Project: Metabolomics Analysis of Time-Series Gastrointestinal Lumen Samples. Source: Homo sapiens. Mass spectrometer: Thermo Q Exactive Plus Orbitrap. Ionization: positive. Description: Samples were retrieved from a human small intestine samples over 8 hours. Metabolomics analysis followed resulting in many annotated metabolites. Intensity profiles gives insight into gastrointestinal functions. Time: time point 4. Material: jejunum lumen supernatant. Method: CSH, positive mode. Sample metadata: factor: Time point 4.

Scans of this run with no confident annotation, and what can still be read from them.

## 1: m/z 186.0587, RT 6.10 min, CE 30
strong (>30%): 186.059 [precursor]
medium (5-30%): 106.065 [C7H8N+ (loss of CH4O2S)]
weak (<5%): 93.057 [C6H7N+•] 168.048 [C8H10NOS+ (loss of H2O)]
Ion formula probably C8H12NO2S+. This spectrum alone may not be enough to confirm it.

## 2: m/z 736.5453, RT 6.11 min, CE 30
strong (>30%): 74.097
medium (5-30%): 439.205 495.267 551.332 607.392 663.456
Fragments with one fitting formula: 74.097 C4H12N+. Tentative formulas, best first: C46H75NO4P+ 0.34. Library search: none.

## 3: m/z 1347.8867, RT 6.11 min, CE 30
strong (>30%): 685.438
Ion formula C84H126NaO8P2+; adduct and structure open. This ion alone may not settle the call. Some main peaks are unassigned, so the spectrum may be mixed.

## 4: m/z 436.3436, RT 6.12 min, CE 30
strong (>30%): 149.024 [C8H5O3+]
medium (5-30%): 71.086 [C5H11+] 167.034 [C8H7O4+]
Likely formula C26H42O4 ([M+NH4]+, ion C26H46NO4+). Likely class: Benzene and substituted derivatives.
Candidates for C26H42O4 [M+NH4]+, with the chance of each: Dinonyl phthalate, CCCCCCCCCOC(=O)c1ccccc1C(=O)OCCCCCCCCC 0.11 | Octyl decyl phthalate, CCCCCCCCCCOC(=O)c1ccccc1C(=O)OCCCCCCCC 0.05 | 1-O-heptyl 2-O-undecyl benzene-1,2-dicarboxylate, CCCCCCCCCCCOC(=O)c1ccccc1C(=O)OCCCCCCC 0.04 | bis(2-ethylheptyl) benzene-1,2-dicarboxylate, CCCCCC(CC)COC(=O)c1ccccc1C(=O)OCC(CC)CCCCC 0.03 | other 0.77

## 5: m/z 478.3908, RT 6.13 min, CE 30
strong (>30%): 88.112 [C5H14N+]
Ion formula probably C29H52NO4+.

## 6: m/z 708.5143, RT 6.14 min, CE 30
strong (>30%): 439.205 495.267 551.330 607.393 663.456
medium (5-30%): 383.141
Precursor loses C2H7N to 663.456. Tentative formulas, best first: C44H71NO4P+ 0.33. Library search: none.

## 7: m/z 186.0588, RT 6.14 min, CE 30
strong (>30%): 186.059 [precursor]
medium (5-30%): 106.065 [C7H8N+ (loss of CH4O2S)]
weak (<5%): 93.058 [C6H7N+•] 168.048 [C8H10NOS+ (loss of H2O)]
Ion formula probably C8H12NO2S+. This spectrum alone may not be enough to confirm it.

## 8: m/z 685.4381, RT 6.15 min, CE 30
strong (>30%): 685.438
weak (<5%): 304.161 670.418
Ion formula probably C42H63NaO4P+. This ion alone may not settle the call.

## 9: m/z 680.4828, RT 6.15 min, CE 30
strong (>30%): 439.205 [C26H32O4P+] 495.268 [C30H40O4P+] 551.330 [C34H48O4P+] 607.394 [C38H56O4P+ (loss of C4H11N)] 663.456 [C42H64O4P+ (loss of NH3)]
medium (5-30%): 196.927 383.141
weak (<5%): 196.905
[M+NH4]+ of C42H63O4P, probably Tris(2,4-di-tert-butylphenyl)phosphate, CC(C)(C)c1ccc(OP(=O)(Oc2ccc(C(C)(C)C)cc2C(C)(C)C)Oc2ccc(C(C)(C)C)cc2C(C)(C)C)c(C(C)(C)C)c1. Likely class: Organic phosphoric acids and derivatives.
Candidates for C42H63O4P [M+NH4]+, with the chance of each: Tris(2,4-di-tert-butylphenyl)phosphate, CC(C)(C)c1ccc(OP(=O)(Oc2ccc(C(C)(C)C)cc2C(C)(C)C)Oc2ccc(C(C)(C)C)cc2C(C)(C)C)c(C(C)(C)C)c1 0.71 | tris(3,5-ditert-butylphenyl) phosphate, CC(C)(C)c1cc(OP(=O)(Oc2cc(C(C)(C)C)cc(C(C)(C)C)c2)Oc2cc(C(C)(C)C)cc(C(C)(C)C)c2)cc(C(C)(C)C)c1 0.04 | other 0.25

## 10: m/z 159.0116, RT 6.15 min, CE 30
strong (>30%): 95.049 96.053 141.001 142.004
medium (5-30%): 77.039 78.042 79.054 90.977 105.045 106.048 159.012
Ion formula C6H7O3S+; adduct and structure open. Some main peaks are unassigned, so the spectrum may be mixed. The spectrum may be mixed.

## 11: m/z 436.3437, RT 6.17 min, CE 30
strong (>30%): 149.024 [C8H5O3+]
medium (5-30%): 71.086 [C5H11+] 167.035 [C8H7O4+]
Likely formula C26H42O4 ([M+NH4]+, ion C26H46NO4+). Likely class: Benzene and substituted derivatives.
Candidates for C26H42O4 [M+NH4]+, with the chance of each: Dinonyl phthalate, CCCCCCCCCOC(=O)c1ccccc1C(=O)OCCCCCCCCC 0.11 | Octyl decyl phthalate, CCCCCCCCCCOC(=O)c1ccccc1C(=O)OCCCCCCCC 0.05 | 1-O-heptyl 2-O-undecyl benzene-1,2-dicarboxylate, CCCCCCCCCCCOC(=O)c1ccccc1C(=O)OCCCCCCC 0.04 | bis(2-ethylheptyl) benzene-1,2-dicarboxylate, CCCCCC(CC)COC(=O)c1ccccc1C(=O)OCC(CC)CCCCC 0.03 | other 0.77

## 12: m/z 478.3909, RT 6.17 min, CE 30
strong (>30%): 88.112 [C5H14N+]
weak (<5%): 71.086
Ion formula probably C29H52NO4+.

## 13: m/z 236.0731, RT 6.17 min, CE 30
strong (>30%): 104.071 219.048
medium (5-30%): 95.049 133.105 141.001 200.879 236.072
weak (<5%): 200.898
Fragments with one fitting formula: 104.071 C4H10NO2+, 95.049 C6H7O+. Formula: undetermined. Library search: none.

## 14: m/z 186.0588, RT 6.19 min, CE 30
strong (>30%): 186.059 [precursor]
medium (5-30%): 106.066 [C7H8N+ (loss of CH4O2S)]
weak (<5%): 93.058 [C6H7N+•] 168.048 [C8H10NOS+ (loss of H2O)]
Ion formula probably C8H12NO2S+. This spectrum alone may not be enough to confirm it.

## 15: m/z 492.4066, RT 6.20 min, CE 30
strong (>30%): 102.128
medium (5-30%): 85.101 [C6H13+]
Ion formula probably C30H54NO4+.

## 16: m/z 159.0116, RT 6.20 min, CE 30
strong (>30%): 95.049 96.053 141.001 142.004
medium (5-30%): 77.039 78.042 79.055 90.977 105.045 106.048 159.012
Ion formula C6H7O3S+; adduct and structure open. Some main peaks are unassigned, so the spectrum may be mixed. The spectrum may be mixed.

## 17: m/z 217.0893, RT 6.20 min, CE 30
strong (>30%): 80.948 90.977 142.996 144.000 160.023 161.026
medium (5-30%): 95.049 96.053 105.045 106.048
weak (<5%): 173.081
Precursor loses C4H8 to 161.026. Fragments with one fitting formula: 95.049 C6H7O+. Formula: undetermined. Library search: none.

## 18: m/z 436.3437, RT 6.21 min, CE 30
strong (>30%): 149.024 [C8H5O3+]
medium (5-30%): 71.086 [C5H11+] 167.034 [C8H7O4+] 197.003
weak (<5%): 279.163
Likely formula C26H42O4 ([M+NH4]+, ion C26H46NO4+). Likely class: Benzene and substituted derivatives.
Candidates for C26H42O4 [M+NH4]+, with the chance of each: Dinonyl phthalate, CCCCCCCCCOC(=O)c1ccccc1C(=O)OCCCCCCCCC 0.11 | Octyl decyl phthalate, CCCCCCCCCCOC(=O)c1ccccc1C(=O)OCCCCCCCC 0.05 | 1-O-heptyl 2-O-undecyl benzene-1,2-dicarboxylate, CCCCCCCCCCCOC(=O)c1ccccc1C(=O)OCCCCCCC 0.04 | bis(2-ethylheptyl) benzene-1,2-dicarboxylate, CCCCCC(CC)COC(=O)c1ccccc1C(=O)OCC(CC)CCCCC 0.03 | other 0.77

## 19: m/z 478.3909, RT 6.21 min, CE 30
strong (>30%): 88.112 [C5H14N+]
weak (<5%): 71.086 [C5H11+]
Ion formula probably C29H52NO4+.

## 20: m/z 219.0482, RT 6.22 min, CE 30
strong (>30%): 82.945 95.049 [C6H7O+] 141.001 [C6H5O2S+ (piece *S(=O)(=O)c1ccccc1)] 219.048 [precursor]
medium (5-30%): 77.039 [C6H5+ phenyl] 90.977 105.045
[M+H]+ of C12H10O2S, probably Diphenylsulfone, O=S(=O)(c1ccccc1)c1ccccc1. Likely class: Benzene and substituted derivatives.
Candidates for C12H10O2S [M+H]+, with the chance of each: Diphenylsulfone, O=S(=O)(c1ccccc1)c1ccccc1 0.87 | other 0.13

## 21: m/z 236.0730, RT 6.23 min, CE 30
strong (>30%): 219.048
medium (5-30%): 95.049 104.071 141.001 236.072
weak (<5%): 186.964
Fragments with one fitting formula: 104.071 C4H10NO2+, 95.049 C6H7O+. Formula: undetermined. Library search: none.

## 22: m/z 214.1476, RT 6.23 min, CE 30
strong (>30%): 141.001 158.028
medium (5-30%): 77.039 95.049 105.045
Formula: undetermined. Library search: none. The spectrum may be mixed.

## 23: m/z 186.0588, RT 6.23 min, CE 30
strong (>30%): 186.059 [precursor]
medium (5-30%): 106.065 [C7H8N+ (loss of CH4O2S)]
weak (<5%): 93.058 [C6H7N+•] 168.048 [C8H10NOS+ (loss of H2O)]
Ion formula probably C8H12NO2S+. This spectrum alone may not be enough to confirm it.

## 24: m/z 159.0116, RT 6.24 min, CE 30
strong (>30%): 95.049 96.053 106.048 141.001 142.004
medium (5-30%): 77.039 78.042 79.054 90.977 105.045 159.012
Ion formula C6H7O3S+; adduct and structure open. Some main peaks are unassigned, so the spectrum may be mixed. The spectrum may be mixed.

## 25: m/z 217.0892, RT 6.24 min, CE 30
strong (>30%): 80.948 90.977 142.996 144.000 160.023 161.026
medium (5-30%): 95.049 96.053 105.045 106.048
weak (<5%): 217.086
Precursor loses C4H8 to 161.026. Fragments with one fitting formula: 95.049 C6H7O+. Formula: undetermined. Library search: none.
